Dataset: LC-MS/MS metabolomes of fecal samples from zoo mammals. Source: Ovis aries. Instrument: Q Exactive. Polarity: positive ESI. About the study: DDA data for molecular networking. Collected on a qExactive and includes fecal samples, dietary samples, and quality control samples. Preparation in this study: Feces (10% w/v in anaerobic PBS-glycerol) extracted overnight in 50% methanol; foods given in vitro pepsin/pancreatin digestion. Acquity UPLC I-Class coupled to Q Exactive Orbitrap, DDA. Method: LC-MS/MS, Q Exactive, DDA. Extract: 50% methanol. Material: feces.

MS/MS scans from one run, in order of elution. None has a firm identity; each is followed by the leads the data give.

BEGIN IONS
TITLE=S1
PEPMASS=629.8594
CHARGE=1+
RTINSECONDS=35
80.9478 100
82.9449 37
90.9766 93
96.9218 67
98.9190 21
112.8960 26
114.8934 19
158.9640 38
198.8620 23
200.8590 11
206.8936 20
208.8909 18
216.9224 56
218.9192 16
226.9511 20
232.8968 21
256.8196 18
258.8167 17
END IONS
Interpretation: Reads as inorganic or metal-containing ion.

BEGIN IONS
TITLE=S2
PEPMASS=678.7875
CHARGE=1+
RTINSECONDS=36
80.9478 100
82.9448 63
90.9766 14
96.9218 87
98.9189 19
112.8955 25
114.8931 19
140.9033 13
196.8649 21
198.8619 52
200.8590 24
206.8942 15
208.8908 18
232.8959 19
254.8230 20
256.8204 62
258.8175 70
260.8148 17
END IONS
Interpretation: Reads as inorganic or metal-containing ion.

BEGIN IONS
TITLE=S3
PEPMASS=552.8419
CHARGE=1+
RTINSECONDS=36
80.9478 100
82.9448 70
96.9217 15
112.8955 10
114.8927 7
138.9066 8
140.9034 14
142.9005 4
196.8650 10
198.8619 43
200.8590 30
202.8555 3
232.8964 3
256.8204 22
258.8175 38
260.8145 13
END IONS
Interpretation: Reads as inorganic or metal-containing ion.

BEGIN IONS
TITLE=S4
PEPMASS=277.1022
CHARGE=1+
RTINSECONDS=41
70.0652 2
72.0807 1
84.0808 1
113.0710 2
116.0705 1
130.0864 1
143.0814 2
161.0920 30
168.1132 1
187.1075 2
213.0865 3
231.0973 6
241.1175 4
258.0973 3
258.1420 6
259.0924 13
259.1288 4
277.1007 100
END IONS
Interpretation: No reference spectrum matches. Formula: undetermined. Precursor loses H2O to 259.0924, CH2O2 to 231.0973, CH2O2 + H2O to 213.0865. By mass alone: 161.0920 C6H13N2O3+, 143.0814 C6H11N2O2+, 113.0710 C5H9N2O+, 70.0652 C4H8N+.

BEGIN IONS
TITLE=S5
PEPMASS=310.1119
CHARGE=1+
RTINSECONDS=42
60.0446 28 C2H6NO+
84.0807 100 C5H10N+
112.0391 37 C5H6NO2+
121.0284 85 C7H5O2+
129.1021 29
130.0498 41 C5H8NO3+
130.0862 51 C6H12NO2+
151.0392 25 C8H7O3+
154.0496 24 C7H8NO3+
167.0339 59 C8H7O4+
172.0604 23 C7H10NO4+
174.1488 61
179.0339 27 C9H7O4+
196.0605 29 C9H10NO4+
197.0441 57 C9H9O5+
232.0815 30 C9H14NO6+
274.0907 32
292.1005 24
END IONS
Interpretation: Tentatively N-acetylneuraminate, CC(=O)NC1C(O)CC(O)(C(=O)O)OC1C(O)C(O)CO or a related isomer (C11H19NO9, [M+H]+).
Structure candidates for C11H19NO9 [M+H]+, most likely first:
N-acetylneuraminate, CC(=O)NC1C(O)CC(O)(C(=O)O)OC1C(O)C(O)CO 0.17
Aceneuramic acid, CC(=O)NC(C(O)CC(=O)C(=O)O)C(O)C(O)C(O)CO 0.16
CC(=O)NC1C(C(=O)O)OC(C(O)C(O)CO)C(O)C1O 0.06
CC(=O)NC(C(O)C(O)CO)C1OC(O)(C(=O)O)CC1O 0.04
CC(=O)NC1C(O)CC2(OC1C(O)C(O)CO)OC2(O)O 0.04
something else 0.53

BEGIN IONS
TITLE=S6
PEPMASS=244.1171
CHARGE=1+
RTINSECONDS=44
55.0546 10 C4H7+
70.0653 15 C4H8N+
84.0810 14 C5H10N+
101.0599 26 C5H9O2+
112.0505 88
113.0346 10
116.0705 28 C5H10NO2+
128.0705 21 C6H10NO2+
130.0502 12 C5H8NO3+
144.0654 19 C6H10NO3+
180.0651 11 C9H10NO3+
198.0757 16 C9H12NO4+
198.1122 43 C10H16NO3+
203.0000 16
221.0100 20
226.0695 14
226.1071 18 C11H16NO4+
244.1185 100 precursor
END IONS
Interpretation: Ion formula C11H18NO5+; adduct and structure open. This ion alone may not settle the call.

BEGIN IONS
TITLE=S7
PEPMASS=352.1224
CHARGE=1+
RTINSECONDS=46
60.0447 19 C2H6NO+
103.0388 6 C4H7O3+
112.0395 6 C5H6NO2+
134.0601 6 C8H8NO+
136.0393 7 C7H6NO2+
150.0550 19 C8H8NO2+
151.0392 34 C8H7O3+
160.0397 6 C9H6NO2+
178.0494 29 C9H8NO3+
179.0337 100 C9H7O4+
182.0446 21 C8H8NO4+
196.0605 50
197.0445 16
214.0706 12 C9H12NO5+
238.0705 17 C11H12NO5+
256.0815 12 C11H14NO6+
274.0919 18 C11H16NO7+
316.1025 18 C13H18NO8+
END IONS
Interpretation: Tentatively N-Acetyl-9-O-acetylneuraminic acid, CC(=O)NC1C(O)CC(O)(C(=O)O)OC1C(O)C(O)COC(C)=O or a related isomer (C13H21NO10, [M+H]+).
Structure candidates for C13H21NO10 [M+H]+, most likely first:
N-Acetyl-9-O-acetylneuraminic acid, CC(=O)NC1C(O)CC(O)(C(=O)O)OC1C(O)C(O)COC(C)=O 0.38
7-O-Acetyl-N-acetylneuraminic acid, CC(=O)NC1C(O)CC(O)(C(=O)O)OC1C(OC(C)=O)C(O)CO 0.07
CC(=O)OCC(O)C(O)C1OC(O)(C(=O)O)CC(O)(C(C)=O)C1N 0.04
CC(=O)NC1C(OC(C)=O)CC(O)(C(=O)O)OC1C(O)C(O)CO 0.04
something else 0.47

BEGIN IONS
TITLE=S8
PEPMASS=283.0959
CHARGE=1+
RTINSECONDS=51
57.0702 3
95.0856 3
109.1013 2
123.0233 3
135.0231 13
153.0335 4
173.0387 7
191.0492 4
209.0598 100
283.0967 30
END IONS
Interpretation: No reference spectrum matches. Candidate ion formulas, none certain: C17H15O4+ 0.80.

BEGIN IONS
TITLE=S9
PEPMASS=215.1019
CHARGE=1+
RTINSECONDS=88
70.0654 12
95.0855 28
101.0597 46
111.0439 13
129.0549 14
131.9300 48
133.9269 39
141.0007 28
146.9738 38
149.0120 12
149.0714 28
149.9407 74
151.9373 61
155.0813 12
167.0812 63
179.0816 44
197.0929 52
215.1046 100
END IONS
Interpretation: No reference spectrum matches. Formula: undetermined. Precursor loses H2O to 197.0929, 2 H2O to 179.0816, C2H4O2 to 155.0813. By mass alone: 167.0812 C8H11N2O2+, 155.0813 C7H11N2O2+, 129.0549 C6H9O3+, 111.0439 C6H7O2+, 101.0597 C5H9O2+, 70.0654 C4H8N+.

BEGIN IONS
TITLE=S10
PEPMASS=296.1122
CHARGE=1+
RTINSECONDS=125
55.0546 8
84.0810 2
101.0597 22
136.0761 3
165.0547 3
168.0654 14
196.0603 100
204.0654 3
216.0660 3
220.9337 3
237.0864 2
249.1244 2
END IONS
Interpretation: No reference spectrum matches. Candidate ion formulas, none certain: C14H18NO6+ 0.63. Top candidate: [M+H]+ of C14H17NO6. If C14H18NO6+: fragments: 196.0603 C9H10NO4+, 168.0654 C8H10NO3+, 101.0597 C5H9O2+, 55.0546 C4H7+.

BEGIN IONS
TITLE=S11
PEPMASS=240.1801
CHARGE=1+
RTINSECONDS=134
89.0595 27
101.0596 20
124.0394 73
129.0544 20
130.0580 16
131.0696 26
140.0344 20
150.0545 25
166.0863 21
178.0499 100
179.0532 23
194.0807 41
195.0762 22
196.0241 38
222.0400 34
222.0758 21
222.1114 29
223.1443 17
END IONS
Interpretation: Ion formula probably C10H26NO5+. This scan alone may not settle the call. Some main peaks are unassigned, so the spectrum may be mixed.

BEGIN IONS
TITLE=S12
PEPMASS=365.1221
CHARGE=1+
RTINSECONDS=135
195.0809 41 C14H11O+
201.0909 29 C13H13O2+
207.0810 22 C15H11O+
221.0952 22 C16H13O+
223.0754 30 C15H11O2+
225.0910 100 C15H13O2+
239.1066 36 C16H15O2+
241.0854 25 C15H13O3+
243.1019 68 C15H15O3+
245.0806 26 C14H13O4+
247.0749 19 C17H11O2+
251.0696 21 C16H11O3+
267.1014 37 C17H15O3+
269.0807 45 C16H13O4+
285.1115 79 C17H17O4+
287.0916 29 C16H15O5+
311.0908 21 C18H15O5+
365.1274 26
END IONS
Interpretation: Ion formula probably C18H21O8+.

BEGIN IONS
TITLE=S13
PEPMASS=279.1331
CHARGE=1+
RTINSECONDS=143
70.0652 13 C4H8N+
114.0549 4 C5H8NO2+
116.0706 100 C5H10NO2+
136.0756 96 C8H10NO+
147.0442 4
149.0120 3
149.0235 9 C8H5O3+
163.0268 6
177.0434 5
179.0820 3
215.1384 7
232.0795 4
233.0693 30
251.0799 31
261.1227 15 C14H17N2O3+
279.1336 74 precursor
END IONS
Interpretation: Likely tyrosyl-proline, NC(Cc1ccc(O)cc1)C(=O)N1CCCC1C(=O)O or a close isomer (C14H18N2O4, [M+H]+).
Structure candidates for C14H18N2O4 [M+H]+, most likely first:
tyrosyl-proline, NC(Cc1ccc(O)cc1)C(=O)N1CCCC1C(=O)O 0.75
something else 0.25

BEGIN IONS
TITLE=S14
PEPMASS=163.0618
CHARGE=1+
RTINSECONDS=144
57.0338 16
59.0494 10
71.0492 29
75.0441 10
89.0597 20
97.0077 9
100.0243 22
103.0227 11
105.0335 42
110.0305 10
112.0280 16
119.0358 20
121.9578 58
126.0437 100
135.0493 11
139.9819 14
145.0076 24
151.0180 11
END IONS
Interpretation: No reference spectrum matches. Formula: undetermined. By mass alone: 89.0597 C4H9O2+, 75.0441 C3H7O2+, 71.0492 C4H7O+, 59.0494 C3H7O+, 57.0338 C3H5O+.

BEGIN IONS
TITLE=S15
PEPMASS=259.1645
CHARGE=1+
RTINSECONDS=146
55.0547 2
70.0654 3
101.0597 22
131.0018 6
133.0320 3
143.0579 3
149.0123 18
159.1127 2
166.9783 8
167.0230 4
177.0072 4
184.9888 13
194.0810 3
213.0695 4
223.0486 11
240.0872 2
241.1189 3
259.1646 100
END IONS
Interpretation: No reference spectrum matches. Formula: undetermined. By mass alone: 159.1127 C7H15N2O2+, 101.0597 C5H9O2+, 70.0654 C4H8N+, 55.0547 C4H7+.

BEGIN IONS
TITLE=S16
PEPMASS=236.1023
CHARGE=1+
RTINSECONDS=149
87.0442 1
112.9911 4
131.0014 12
149.0121 11
150.0661 4 C7H8N3O+
172.0285 1
175.9972 4
208.0971 1
218.0923 52 C11H12N3O2+
236.1033 100 precursor
END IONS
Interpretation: Ion formula probably C11H14N3O3+. The call may need more than this one scan.

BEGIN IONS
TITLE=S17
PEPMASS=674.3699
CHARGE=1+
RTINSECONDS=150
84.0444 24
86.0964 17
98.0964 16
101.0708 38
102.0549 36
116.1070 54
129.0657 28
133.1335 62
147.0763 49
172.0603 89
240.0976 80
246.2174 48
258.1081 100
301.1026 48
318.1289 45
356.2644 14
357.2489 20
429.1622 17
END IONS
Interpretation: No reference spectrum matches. Formula: undetermined. By mass alone: 147.0763 C5H11N2O3+, 133.1335 C6H17N2O+, 129.0657 C5H9N2O2+, 116.1070 C6H14NO+, 102.0549 C4H8NO2+, 101.0708 C4H9N2O+, 98.0964 C6H12N+, 86.0964 C5H12N+, 84.0444 C4H6NO+.

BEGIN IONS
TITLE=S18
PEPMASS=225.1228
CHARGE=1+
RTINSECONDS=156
58.0660 3
93.0700 5 C7H9+
113.9634 3
121.0646 4
141.9589 3
159.9692 4
161.1072 17 C10H13N2+
165.0547 10 C9H9O3+
166.0584 2
178.0855 4
207.1127 100 C11H15N2O2+
225.1242 16 precursor
END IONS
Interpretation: Ion formula probably C11H17N2O3+. This scan alone may not settle the call.

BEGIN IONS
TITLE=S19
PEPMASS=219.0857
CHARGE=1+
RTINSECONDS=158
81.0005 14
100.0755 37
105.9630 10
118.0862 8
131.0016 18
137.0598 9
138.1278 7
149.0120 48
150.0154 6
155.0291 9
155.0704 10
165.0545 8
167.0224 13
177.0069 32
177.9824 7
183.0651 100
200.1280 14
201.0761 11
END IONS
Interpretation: Ion formula C9H15O6+; adduct and structure open. This ion alone may not settle the call. Some main peaks are unassigned, so the spectrum may be mixed.

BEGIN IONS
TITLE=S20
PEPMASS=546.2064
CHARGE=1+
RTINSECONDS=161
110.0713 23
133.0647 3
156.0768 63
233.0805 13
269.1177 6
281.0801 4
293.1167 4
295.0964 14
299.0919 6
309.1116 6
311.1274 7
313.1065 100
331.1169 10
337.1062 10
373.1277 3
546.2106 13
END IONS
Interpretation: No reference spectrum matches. Candidate ion formulas, none certain: C26H32N3O10+ 0.35; C27H36N3O5S2+ 0.29. By mass alone: 156.0768 C6H10N3O2+, 110.0713 C5H8N3+.

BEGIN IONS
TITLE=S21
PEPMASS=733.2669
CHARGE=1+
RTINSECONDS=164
239.0692 3
249.0911 7 C17H13O2+
253.0853 6 C16H13O3+
257.0806 2
267.1010 6 C17H15O3+
271.0962 6 C16H15O4+
275.0908 5 C15H15O5+
277.0856 4
285.1121 3
295.0961 49 C18H15O4+
313.1065 51 C18H17O5+
331.1171 100 C18H19O6+
349.1279 9 C18H21O7+
END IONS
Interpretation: Ion formula probably C36H45O16+.
Structure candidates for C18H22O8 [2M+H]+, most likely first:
2-[[4-(2,4-dicarboxybutyl)phenyl]methyl]pentanedioic acid, O=C(O)CCC(Cc1ccc(CC(CCC(=O)O)C(=O)O)cc1)C(=O)O 0.07
COc1cc(O)c2c(c1)C1=CC(O)(CC(O)CO)C(O)CC1(C)OC2=O (in silico) 0.06
3-[2,3,4-tris(2-carboxyethyl)phenyl]propanoic acid, O=C(O)CCc1ccc(CCC(=O)O)c(CCC(=O)O)c1CCC(=O)O 0.03
something else 0.84

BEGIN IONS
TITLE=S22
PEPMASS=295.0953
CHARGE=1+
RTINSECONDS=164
55.0546 5 C4H7+
101.0597 16
195.1127 71
203.0851 8 C16H11+
205.1007 8 C16H13+
211.0753 13 C14H11O2+
225.0906 8 C15H13O2+
231.0803 17 C17H11O+
233.0959 8 C17H13O+
235.0753 11 C16H11O2+
249.0908 45 C17H13O2+
251.0698 13 C16H11O3+
251.1060 6 C17H15O2+
253.0856 51 C16H13O3+
259.0757 8 C18H11O2+
267.1014 17 C17H15O3+
277.0859 27 C18H13O3+
295.0964 100 precursor
END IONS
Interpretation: Ion formula C18H15O4+; adduct and structure open.

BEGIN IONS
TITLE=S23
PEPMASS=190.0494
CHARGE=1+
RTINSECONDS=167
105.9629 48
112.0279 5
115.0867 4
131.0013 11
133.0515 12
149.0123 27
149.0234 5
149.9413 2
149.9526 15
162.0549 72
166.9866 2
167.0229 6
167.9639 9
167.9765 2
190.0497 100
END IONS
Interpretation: Likely formula C10H7NO3 ([M+H]+, ion C10H8NO3+).

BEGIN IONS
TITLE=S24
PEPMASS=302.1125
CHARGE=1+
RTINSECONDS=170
84.0443 17 C4H6NO+
86.0964 24
125.0709 29 C6H9N2O+
146.0601 14 C9H8NO+
157.0607 50 C6H9N2O3+
158.0599 17 C10H8NO+
160.0756 17 C10H10NO+
169.0609 33 C7H9N2O3+
185.0707 16 C11H9N2O+
187.0863 15 C11H11N2O+
231.0763 41 C12H11N2O3+
239.0811 48 C14H11N2O2+
241.0965 16 C14H13N2O2+
257.0916 23 C14H13N2O3+
266.2111 51
284.2216 100
285.0866 61 C15H13N2O4+
302.1111 21 precursor
END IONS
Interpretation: Ion formula C15H16N3O4+; adduct and structure open.

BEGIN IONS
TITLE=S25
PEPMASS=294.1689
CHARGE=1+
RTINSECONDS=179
84.0807 2 C5H10N+
86.0967 1
87.0441 14 C4H7O2+
136.0500 1
148.0508 9
180.0656 2 C9H10NO3+
190.1225 15 C12H16NO+
208.1331 28 C12H18NO2+
229.1241 1
253.1055 1
258.1241 22 C16H18O3+•
260.9404 1
275.1009 3
275.1312 1
276.0879 2
276.1347 39 C16H20O4+•
276.1601 2 C16H22NO3+
294.1699 100 precursor
END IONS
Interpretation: Ion formula probably C16H24NO4+. The call may need more than this one scan.
